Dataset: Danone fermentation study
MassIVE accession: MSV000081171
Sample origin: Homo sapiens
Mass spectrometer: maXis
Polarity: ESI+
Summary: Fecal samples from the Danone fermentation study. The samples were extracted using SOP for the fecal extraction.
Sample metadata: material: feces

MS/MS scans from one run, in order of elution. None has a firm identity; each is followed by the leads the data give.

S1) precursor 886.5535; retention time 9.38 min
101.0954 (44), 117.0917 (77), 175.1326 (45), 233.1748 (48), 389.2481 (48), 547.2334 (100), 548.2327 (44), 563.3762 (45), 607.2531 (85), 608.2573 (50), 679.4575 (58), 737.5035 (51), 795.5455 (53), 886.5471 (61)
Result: Tentative composition C55H73N4O6+. The selected precursor is its M+1 isotope peak. Estimated probability 0.62.

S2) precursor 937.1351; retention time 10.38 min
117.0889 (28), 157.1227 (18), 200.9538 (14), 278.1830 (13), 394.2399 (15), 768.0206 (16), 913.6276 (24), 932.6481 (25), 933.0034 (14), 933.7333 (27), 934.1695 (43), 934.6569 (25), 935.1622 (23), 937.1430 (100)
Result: Low-mass fragments fit 157.1227 C9H17O2+. No confident formula. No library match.

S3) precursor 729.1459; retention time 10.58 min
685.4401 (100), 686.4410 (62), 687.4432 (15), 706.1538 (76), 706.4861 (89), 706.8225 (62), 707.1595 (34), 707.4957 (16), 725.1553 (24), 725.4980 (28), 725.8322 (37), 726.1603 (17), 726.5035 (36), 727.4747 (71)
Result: No confident formula. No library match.
